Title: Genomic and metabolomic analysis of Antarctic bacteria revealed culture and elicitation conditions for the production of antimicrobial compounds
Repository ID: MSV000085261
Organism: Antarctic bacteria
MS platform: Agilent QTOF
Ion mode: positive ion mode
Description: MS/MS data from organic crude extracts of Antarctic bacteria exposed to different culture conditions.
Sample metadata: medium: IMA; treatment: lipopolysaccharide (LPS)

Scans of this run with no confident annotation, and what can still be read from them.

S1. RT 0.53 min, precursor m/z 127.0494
strong (>30%): 52.0171 [C3H2N+ loss of C2H5NO2] 53.0015 [C3HO+ loss of C2H6N2O] 55.9337
medium (5-30%): 51.0093 51.0217 [C4H3+ loss of CH4N2O2] 56.9422 59.9279 60.0000
Ion C5H7N2O2+, likely [M+H]+ of C5H6N2O2; structure open.
Structure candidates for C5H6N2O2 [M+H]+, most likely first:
- 5-methyl-1H-pyrazole-3-carboxylic acid, Cc1cc(C(=O)O)n[nH]1: 0.21
- 2-nitrosopent-4-ynamide, C#CCC(N=O)C(N)=O: 0.04
- other: 0.75

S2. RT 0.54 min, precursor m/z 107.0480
strong (>30%): 50.0147 51.0222 [C4H3+ loss of C3H4O]
medium (5-30%): 51.0087 52.0165 52.9991 53.0195 53.0371 [C4H5+ loss of C3H2O] 53.9969 55.9336 61.0053 62.0142 63.0211 [C5H3+ loss of C2H4O] 65.0127 67.0408
Best ion formula, uncertain: C7H7O+. A better scan would help confirm this.

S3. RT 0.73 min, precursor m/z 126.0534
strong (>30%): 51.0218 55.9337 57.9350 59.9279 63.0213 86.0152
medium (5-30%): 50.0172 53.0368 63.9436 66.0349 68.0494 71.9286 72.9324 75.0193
Best ion formula, uncertain: C6H8NO2+. Another ion of the same compound would help confirm this. Some main peaks are unassigned, so the spectrum may be mixed.

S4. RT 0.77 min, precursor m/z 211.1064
strong (>30%): 53.0380 [C4H5+ loss of C6H10N2O3] 55.0172 [C3H3O+ loss of C7H12N2O2]
medium (5-30%): 54.0319 55.9335 56.0482 [C3H6N+ loss of C7H9NO3] 67.0405 68.0499 [C4H6N+ loss of C6H9NO3] 78.0361 79.0156 81.0326 [C5H5O+ loss of C5H10N2O2] 130.0682
weak (<5%): 56.0200 57.0195 108.0148
Best ion formula, uncertain: C10H15N2O3+. A better scan would help confirm this.

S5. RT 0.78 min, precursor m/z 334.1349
strong (>30%): 51.9375 56.0500 [C3H6N+] 70.0648 [C4H8N+] 162.9970
medium (5-30%): 67.9761 79.0510 104.9601 115.0544 147.0672 148.0957 161.0136 189.0509 [C12H7F2+ loss of C5H11N3O2] 202.0613 [C10H8N3O2+ loss of C7H10F2] 220.0354
Tentatively Lomefloxacin, CCn1cc(C(=O)O)c(=O)c2cc(F)c(N3CCNC(C)C3)c(F)c21 or a related isomer (C17H19F2N3O3, [M+H-H2O]+). Class: Quinolines and derivatives.
Structure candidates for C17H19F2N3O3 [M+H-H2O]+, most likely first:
- Lomefloxacin, CCn1cc(C(=O)O)c(=O)c2cc(F)c(N3CCNC(C)C3)c(F)c21: 0.39
- other: 0.61

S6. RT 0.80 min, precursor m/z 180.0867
strong (>30%): 53.0138 [C2HN2+ loss of C5H9N3O] 54.0200 66.0181 80.0214 81.0332
medium (5-30%): 55.0301 [C2H3N2+ loss of C5H7N3O] 56.0344 67.0389 69.0068 [C2HN2O+ loss of C5H9N3] 71.0649 92.0253 94.0386 [C4H4N3+ loss of C3H6N2O] 109.0790 119.0352 [C5H3N4+ loss of C2H7NO]
Ion C7H10N5O+, likely [M+H]+ of C7H9N5O; structure open.
Structure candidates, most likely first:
- 7-Ethyl-guanine, CC[n+]1c[nH]c2nc(N)[nH]c(=O)c21 as [M+H]+: 0.12
- CN(C)c1nc2nc[nH]c2c(=O)[nH]1 as [M+H]+: 0.10
- N2-Ethyl-guanine, CCNc1nc2nc[nH]c2c(=O)[nH]1 as [M+H]+: 0.03
- 2-amino-9-ethyl-1,7-dihydropurin-9-ium-6-one, CC[n+]1c[nH]c2c(=O)[nH]c(N)nc21 as [M+H]+: 0.03
- other: 0.72

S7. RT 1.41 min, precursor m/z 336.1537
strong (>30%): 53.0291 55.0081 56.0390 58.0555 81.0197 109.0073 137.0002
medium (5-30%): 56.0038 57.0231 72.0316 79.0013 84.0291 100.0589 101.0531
No confident match or formula.

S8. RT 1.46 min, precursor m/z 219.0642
strong (>30%): 51.0225 [C4H3+ loss of C8H8O4] 65.0391 [C5H5+ loss of C7H6O4] 77.0364 91.0527 [C7H7+ loss of C5H4O4]
medium (5-30%): 52.0248 55.0551 [C4H7+ loss of C8H4O4] 74.0135 75.0202 81.0312 113.0346 115.0547 [C9H7+ loss of C3H4O4] 116.0469 152.0652 188.0447
Ion C12H11O4+, likely [M+H]+ of C12H10O4; structure open.

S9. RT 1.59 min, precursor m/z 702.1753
strong (>30%): 137.0221 [C7H5O3+] 150.0543 [C8H8NO2+] 178.0475 [C9H8NO3+] 238.0686
medium (5-30%): 60.0435 [C2H6NO+] 74.0587 [C3H8NO+] 81.0329 [C5H5O+] 109.0265 123.0426 [C7H7O2+] 136.0381 [C7H6NO2+] 138.0258 154.0495 [C7H8NO3+] 224.0527 239.0651 [C10H11N2O5+]
Best ion formula, uncertain: C31H32N3O16+.

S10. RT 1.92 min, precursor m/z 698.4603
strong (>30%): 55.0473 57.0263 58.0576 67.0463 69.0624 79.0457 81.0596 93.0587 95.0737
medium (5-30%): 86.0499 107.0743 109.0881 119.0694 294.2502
Small ions: 119.0694 C5H11O3+.

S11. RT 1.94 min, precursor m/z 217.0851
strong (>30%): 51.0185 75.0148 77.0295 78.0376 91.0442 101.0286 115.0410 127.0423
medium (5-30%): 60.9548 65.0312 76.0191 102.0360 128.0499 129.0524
Best ion formula, uncertain: C13H13O3+. A better scan would help confirm this. Some main peaks are unassigned, so the spectrum may be mixed.

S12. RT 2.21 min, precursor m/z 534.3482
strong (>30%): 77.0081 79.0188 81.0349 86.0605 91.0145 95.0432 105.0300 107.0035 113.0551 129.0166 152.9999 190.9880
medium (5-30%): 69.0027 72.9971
Small ions: 86.0605 C4H8NO+, 81.0349 C5H5O+.

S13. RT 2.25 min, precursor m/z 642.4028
strong (>30%): 72.0807 [C4H10N+] 74.0591 [C3H8NO+] 86.0958 [C5H12N+]
medium (5-30%): 55.0537 [C4H7+] 56.0480 [C3H6N+] 57.0695 [C4H9+] 60.0446 [C2H6NO+] 71.0862 [C5H11+] 85.1000 [C6H13+] 95.0870 114.0899 125.0677 210.1799 239.1807 [C18H23+]
Best ion formula, uncertain: C31H56N5O9+.

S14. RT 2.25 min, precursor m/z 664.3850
strong (>30%): 69.0329 [C4H5O+]
medium (5-30%): 87.0433 [C4H7O2+] 91.0521 119.0695 [C5H11O3+] 137.0166 185.0463 209.0836 211.0630 214.0750 298.0885 303.1607 319.2071 328.0726 365.1983
Best ion formula, uncertain: C31H55N5NaO9+. Another ion of the same compound would help confirm this.

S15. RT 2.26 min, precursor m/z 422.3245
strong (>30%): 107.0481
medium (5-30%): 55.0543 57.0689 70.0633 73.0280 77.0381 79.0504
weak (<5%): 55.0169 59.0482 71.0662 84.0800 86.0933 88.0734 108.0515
Small ions: 73.0280 C3H5O2+, 70.0633 C4H8N+, 57.0689 C4H9+, 55.0543 C4H7+.
